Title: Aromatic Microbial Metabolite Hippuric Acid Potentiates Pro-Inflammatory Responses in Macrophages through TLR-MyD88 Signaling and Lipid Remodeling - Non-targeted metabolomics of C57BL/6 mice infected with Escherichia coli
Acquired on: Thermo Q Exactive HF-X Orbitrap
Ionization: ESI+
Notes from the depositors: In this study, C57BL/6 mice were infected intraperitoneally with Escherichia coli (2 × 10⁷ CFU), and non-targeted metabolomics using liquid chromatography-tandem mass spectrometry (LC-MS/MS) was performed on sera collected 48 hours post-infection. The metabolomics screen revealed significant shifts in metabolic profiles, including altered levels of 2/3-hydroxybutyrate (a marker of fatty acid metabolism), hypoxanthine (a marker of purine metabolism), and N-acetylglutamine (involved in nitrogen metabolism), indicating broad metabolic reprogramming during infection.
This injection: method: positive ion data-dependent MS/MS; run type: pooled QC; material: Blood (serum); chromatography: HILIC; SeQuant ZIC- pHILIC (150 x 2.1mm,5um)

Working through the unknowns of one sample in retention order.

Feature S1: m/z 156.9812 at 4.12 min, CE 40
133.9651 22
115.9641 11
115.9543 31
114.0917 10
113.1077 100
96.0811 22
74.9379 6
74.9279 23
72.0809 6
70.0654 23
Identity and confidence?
Not annotated. The spectrum may be mixed.

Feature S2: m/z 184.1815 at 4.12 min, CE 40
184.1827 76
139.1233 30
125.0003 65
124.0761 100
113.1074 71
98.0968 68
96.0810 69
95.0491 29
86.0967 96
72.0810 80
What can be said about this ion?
The ion is C10H22N3+. The spectrum may be mixed.
Peak formulas, by exact mass: 72.0810 C4H10N+; 86.0967 C5H12N+; 96.0810 C6H10N+; 98.0968 C6H12N+; 113.1074 C6H13N2+; 139.1233 C8H15N2+; 184.1827 C10H22N3+ (precursor)

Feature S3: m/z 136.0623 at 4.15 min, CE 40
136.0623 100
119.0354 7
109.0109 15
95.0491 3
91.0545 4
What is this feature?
The ion is C5H6N5+. Possibly formed in the source. The spectrum may be mixed.

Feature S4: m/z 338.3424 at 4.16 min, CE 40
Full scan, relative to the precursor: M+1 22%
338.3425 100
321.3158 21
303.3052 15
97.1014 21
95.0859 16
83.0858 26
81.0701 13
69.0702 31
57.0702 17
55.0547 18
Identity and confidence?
Likely formula C22H43NO ([M+H]+, ion C22H44NO+). Likely class: Fatty Acyls.
Peak formulas, by exact mass: 55.0547 C4H7+; 57.0702 C4H9+; 69.0702 C5H9+; 81.0701 C6H9+; 83.0858 C6H11+; 95.0859 C7H11+; 97.1014 C7H13+; 303.3052 C22H39+; 321.3158 C22H41O+; 338.3425 C22H44NO+ (precursor)

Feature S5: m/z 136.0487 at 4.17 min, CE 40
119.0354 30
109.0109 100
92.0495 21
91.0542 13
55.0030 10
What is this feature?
The ion is C4H7N3NaO+. This ion alone may not settle the call. The spectrum may be mixed.

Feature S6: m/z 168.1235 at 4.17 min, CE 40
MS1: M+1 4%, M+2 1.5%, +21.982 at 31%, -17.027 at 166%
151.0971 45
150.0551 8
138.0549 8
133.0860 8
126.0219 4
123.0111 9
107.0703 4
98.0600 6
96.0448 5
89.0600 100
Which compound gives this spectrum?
Tentatively Triethylene glycol, OCCOCCOCCO or a related isomer (C6H14O4, [M+NH4]+). Likely class: Organooxygen compounds.
Peak formulas, by exact mass: 89.0600 C4H9O2+; 107.0703 C4H11O3+; 133.0860 C6H13O3+; 151.0971 C6H15O4+
Candidates for C6H14O4 [M+NH4]+, with the chance of each: Triethylene glycol, OCCOCCOCCO (0.49); other (0.51)

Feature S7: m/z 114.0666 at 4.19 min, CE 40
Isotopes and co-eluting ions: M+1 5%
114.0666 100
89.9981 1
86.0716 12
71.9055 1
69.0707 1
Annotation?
Likely formula C4H7N3O ([M+H]+, ion C4H8N3O+).
Peak formulas, by exact mass: 86.0716 C3H8N3+; 114.0666 C4H8N3O+ (precursor)
Candidates for C4H7N3O [M+H]+, with the chance of each: Creatinine, CN1CC(=O)NC1=N (0.18); other (0.82)

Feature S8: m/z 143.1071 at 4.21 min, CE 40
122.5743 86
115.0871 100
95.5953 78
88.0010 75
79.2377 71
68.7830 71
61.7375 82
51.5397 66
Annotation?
Tentative composition C8H15O2+. This ion alone may not settle the call. The spectrum may be mixed.

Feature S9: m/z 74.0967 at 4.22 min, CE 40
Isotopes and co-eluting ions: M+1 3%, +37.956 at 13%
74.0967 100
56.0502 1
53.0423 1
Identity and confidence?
The ion is C4H12N+. Possibly formed in the source.

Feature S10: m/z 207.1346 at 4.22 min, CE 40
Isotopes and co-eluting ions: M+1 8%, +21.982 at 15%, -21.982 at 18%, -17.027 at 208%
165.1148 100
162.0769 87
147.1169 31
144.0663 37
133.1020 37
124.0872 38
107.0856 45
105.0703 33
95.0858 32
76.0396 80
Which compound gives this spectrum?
The ion is C8H19N2O4+. Likely class: Carboxylic acids and derivatives. A better scan would help confirm this.
Peak formulas, by exact mass: 76.0396 C2H6NO2+; 95.0858 C7H11+; 144.0663 C6H10NO3+; 162.0769 C6H12NO4+

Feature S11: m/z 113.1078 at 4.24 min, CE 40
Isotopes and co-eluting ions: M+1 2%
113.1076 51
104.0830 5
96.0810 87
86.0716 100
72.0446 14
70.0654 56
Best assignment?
The ion is C6H13N2+.
Peak formulas, by exact mass: 70.0654 C4H8N+; 96.0810 C6H10N+; 113.1076 C6H13N2+ (precursor)
Candidates, with the chance of each: N-acetylputrescine, CC(=O)NCCCCN as [M+H-H2O]+ (0.26); 2,4,5-trimethyl-2,3-dihydro-1H-imidazole, CC1=C(C)NC(C)N1 as [M+H]+ (0.06); 5,6-dimethyl-1,2,3,6-tetrahydropyrazine, CC1=NCCNC1C as [M+H]+ (0.03); 1-[(2R)-pyrrolidin-2-yl]ethanimine, CC(=N)C1CCCN1 as [M+H]+ (0.03); other (0.62)

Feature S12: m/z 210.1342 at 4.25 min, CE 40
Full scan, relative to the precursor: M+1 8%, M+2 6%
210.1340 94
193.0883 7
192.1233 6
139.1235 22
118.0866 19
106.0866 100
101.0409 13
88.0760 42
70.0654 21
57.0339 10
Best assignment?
Likely bis-tris, OCCN(CCO)C(CO)(CO)CO (C8H19NO5, [M+H]+). Likely class: Organonitrogen compounds.
Peak formulas, by exact mass: 57.0339 C3H5O+; 70.0654 C4H8N+; 88.0760 C4H10NO+; 106.0866 C4H12NO2+ (piece *N(CCO)CCO); 118.0866 C5H12NO2+; 192.1233 C8H18NO4+; 210.1340 C8H20NO5+ (precursor)
Candidates for C8H19NO5 [M+H]+, with the chance of each: bis-tris, OCCN(CCO)C(CO)(CO)CO (0.85); other (0.15)

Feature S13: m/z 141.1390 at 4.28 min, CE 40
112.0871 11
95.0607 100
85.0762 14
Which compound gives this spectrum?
The ion is C8H17N2+. Possibly formed in the source. Much of the strong signal is not assigned to this ion. The spectrum may be mixed.

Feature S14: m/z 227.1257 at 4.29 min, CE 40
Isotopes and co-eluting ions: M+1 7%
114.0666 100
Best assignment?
The ion is C8H15N6O2+.
Peak formulas, by exact mass: 114.0666 C4H8N3O+

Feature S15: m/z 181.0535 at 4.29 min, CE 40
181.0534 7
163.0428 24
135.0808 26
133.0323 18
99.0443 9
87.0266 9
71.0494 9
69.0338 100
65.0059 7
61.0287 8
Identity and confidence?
Likely formula C6H12O4S ([M+H]+, ion C6H13O4S+).
Peak formulas, by exact mass: 61.0287 C2H5O2+; 65.0059 CH5OS+; 69.0338 C4H5O+; 71.0494 C4H7O+; 87.0266 C4H7S+; 99.0443 C5H7O2+; 133.0323 C5H9O2S+; 163.0428 C6H11O3S+; 181.0534 C6H13O4S+ (precursor)
Candidates for C6H12O4S [M+H]+, with the chance of each: C[S+]([O-])C=CC(O)C(O)CO (in silico) (0.07); 5-(hydroxymethyl)-3-methylsulfanyloxolane-2,4-diol, CSC1C(O)OC(CO)C1O (0.04); 2-(hydroxymethyl)-4-methylsulfanyloxolane-3,4-diol, CSC1(O)COC(CO)C1O (0.03); other (0.86)

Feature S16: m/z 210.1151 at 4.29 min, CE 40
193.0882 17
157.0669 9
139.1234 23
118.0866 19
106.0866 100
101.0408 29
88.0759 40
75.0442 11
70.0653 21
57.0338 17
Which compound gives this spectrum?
Tentative composition C11H16NO3+. The spectrum may be mixed.
Peak formulas, by exact mass: 57.0338 C3H5O+; 70.0653 C4H8N+; 75.0442 C3H7O2+; 88.0759 C4H10NO+; 106.0866 C4H12NO2+; 118.0866 C5H12NO2+

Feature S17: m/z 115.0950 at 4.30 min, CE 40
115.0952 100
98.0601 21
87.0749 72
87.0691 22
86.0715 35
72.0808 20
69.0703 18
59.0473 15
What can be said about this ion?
No annotation. The spectrum may be mixed.

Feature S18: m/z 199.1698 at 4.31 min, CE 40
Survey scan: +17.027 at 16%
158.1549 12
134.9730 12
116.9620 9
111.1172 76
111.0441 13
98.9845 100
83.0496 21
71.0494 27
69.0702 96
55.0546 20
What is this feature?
Tentative composition C12H23O2+. This spectrum alone may not be enough to confirm it.
Peak formulas, by exact mass: 55.0546 C4H7+; 69.0702 C5H9+; 71.0494 C4H7O+; 83.0496 C5H7O+; 111.1172 C8H15+

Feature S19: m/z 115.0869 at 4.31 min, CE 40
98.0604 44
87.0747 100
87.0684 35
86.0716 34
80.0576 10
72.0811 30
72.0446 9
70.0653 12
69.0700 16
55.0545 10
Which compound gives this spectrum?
Likely formula C5H10N2O ([M+H]+, ion C5H11N2O+). The spectrum may be mixed.

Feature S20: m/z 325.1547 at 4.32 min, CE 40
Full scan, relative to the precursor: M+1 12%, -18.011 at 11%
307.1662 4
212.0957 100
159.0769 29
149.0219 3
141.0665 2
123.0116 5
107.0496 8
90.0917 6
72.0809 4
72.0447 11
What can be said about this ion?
Tentative formulas, best first: C11H25N4O5S+, score 0.62; C19H21N2O3+, score 0.23. If right, neutral C11H24N4O5S, [M+H]+. Assuming C11H25N4O5S+: assigned ions: 212.0957 C7H18NO4S+, 159.0769 C6H11N2O3+, 123.0116 C3H7O3S+, 107.0496 C7H7O+, 90.0917 C4H12NO+, 72.0447 C3H6NO+.

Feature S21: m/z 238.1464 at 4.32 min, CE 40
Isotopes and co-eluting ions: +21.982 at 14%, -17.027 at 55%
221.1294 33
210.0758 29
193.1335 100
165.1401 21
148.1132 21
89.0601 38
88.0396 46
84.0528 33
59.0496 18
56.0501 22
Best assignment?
By mass alone: 89.0601 C4H9O2+, 59.0496 C3H7O+, 56.0501 C3H6N+.

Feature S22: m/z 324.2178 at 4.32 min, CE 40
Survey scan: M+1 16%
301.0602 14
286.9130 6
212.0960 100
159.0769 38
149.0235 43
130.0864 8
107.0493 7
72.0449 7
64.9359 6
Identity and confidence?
Tentative composition C18H30NO4+. A better scan would help confirm this. Much of the strong signal is not assigned to this ion.

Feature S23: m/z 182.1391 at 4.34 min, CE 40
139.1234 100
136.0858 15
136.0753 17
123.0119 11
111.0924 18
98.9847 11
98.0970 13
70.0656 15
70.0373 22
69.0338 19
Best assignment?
By mass alone: 139.1234 C8H15N2+, 111.0924 C6H11N2+. The spectrum may be mixed.

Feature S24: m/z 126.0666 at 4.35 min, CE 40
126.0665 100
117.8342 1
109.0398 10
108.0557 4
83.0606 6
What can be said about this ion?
[M+H]+ of C5H7N3O; best candidate, uncertain: 5-methylcytosine, Cc1cnc(=O)[nH]c1N.
Peak formulas, by exact mass: 83.0606 C4H7N2+; 108.0557 C5H6N3+; 109.0398 C5H5N2O+; 126.0665 C5H8N3O+ (precursor)
Candidates for C5H7N3O [M+H]+, with the chance of each: 5-methylcytosine, Cc1cnc(=O)[nH]c1N (0.52); 1-Methylcytosine, Cn1ccc(N)nc1=O (0.04); other (0.44)

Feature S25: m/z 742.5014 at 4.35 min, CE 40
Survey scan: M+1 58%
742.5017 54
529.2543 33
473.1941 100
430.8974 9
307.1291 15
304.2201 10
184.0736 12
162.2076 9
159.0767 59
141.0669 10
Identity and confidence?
Tentative composition C42H68N3O8+.
Peak formulas, by exact mass: 141.0669 C6H9N2O2+; 159.0767 C6H11N2O3+; 184.0736 C9H12O4+•; 304.2201 C23H28+•; 307.1291 C15H19N2O5+; 473.1941 C24H29N2O8+; 529.2543 C28H37N2O8+; 742.5017 C42H68N3O8+ (precursor)

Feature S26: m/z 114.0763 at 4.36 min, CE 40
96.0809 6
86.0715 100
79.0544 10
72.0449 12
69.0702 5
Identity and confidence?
By mass alone: 86.0715 C3H8N3+. The spectrum may be mixed.

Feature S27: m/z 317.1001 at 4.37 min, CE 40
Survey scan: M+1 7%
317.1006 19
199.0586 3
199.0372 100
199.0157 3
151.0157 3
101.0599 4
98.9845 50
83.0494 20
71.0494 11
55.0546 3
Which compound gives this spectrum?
Likely formula C10H21O9P ([M+H]+, ion C10H22O9P+). Likely class: Organic phosphoric acids and derivatives.
Peak formulas, by exact mass: 71.0494 C4H7O+; 83.0494 C5H7O+; 98.9845 H4O4P+; 101.0599 C5H9O2+; 199.0372 C5H12O6P+; 317.1006 C10H22O9P+ (precursor)
Candidates, with the chance of each: O=P(O)(OCC(CO)(CO)CO)OCC1(CO)COC1 as [M+H]+ (in silico) (0.05); O=P1(OCC(CO)(CO)CO)OCC(CO)(CO)CO1 as [M+H]+ (in silico) (0.04); O=P(O)(OCC(CO)(CO)CO)OCC(CO)(CO)CO as [M+H-H2O]+ (0.04); other (0.87)

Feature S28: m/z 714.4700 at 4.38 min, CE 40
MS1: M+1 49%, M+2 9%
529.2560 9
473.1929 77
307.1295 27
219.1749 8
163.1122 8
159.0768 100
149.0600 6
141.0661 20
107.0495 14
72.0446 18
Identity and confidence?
Likely Antioxidant 697, CC(C)(C)c1cc(CCC(=O)OCCNC(=O)C(=O)NCCOC(=O)CCc2cc(C(C)(C)C)c(O)c(C(C)(C)C)c2)cc(C(C)(C)C)c1O (C40H60N2O8, [M+NH4]+). Likely class: Carboxylic acids and derivatives.
Peak formulas, by exact mass: 72.0446 C3H6NO+; 107.0495 C7H7O+ hydroxybenzyl; 141.0661 C6H9N2O2+; 149.0600 C9H9O2+; 159.0768 C6H11N2O3+; 163.1122 C11H15O+; 219.1749 C15H23O+ (piece *Cc1cc(C(C)(C)C)c(O)c(C(C)(C)C)c1); 307.1295 C15H19N2O5+; 473.1929 C24H29N2O8+; 529.2560 C28H37N2O8+
Candidates for C40H60N2O8 [M+NH4]+, with the chance of each: Antioxidant 697, CC(C)(C)c1cc(CCC(=O)OCCNC(=O)C(=O)NCCOC(=O)CCc2cc(C(C)(C)C)c(O)c(C(C)(C)C)c2)cc(C(C)(C)C)c1O (0.87); other (0.13)

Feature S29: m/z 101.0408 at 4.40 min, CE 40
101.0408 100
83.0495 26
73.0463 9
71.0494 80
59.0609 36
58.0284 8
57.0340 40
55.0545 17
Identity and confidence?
By mass alone: 55.0545 C4H7+. The spectrum may be mixed.

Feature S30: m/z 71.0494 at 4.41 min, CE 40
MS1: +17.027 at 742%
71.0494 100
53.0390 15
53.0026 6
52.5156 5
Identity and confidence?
Likely formula C4H6O ([M+H]+, ion C4H7O+).
Peak formulas, by exact mass: 53.0390 C4H5+; 71.0494 C4H7O+ (precursor)
Candidates for C4H6O [M+H]+, with the chance of each: Methyl vinyl ketone, C=CC(C)=O (0.15); Methacrolein, C=C(C)C=O (0.06); other (0.79)
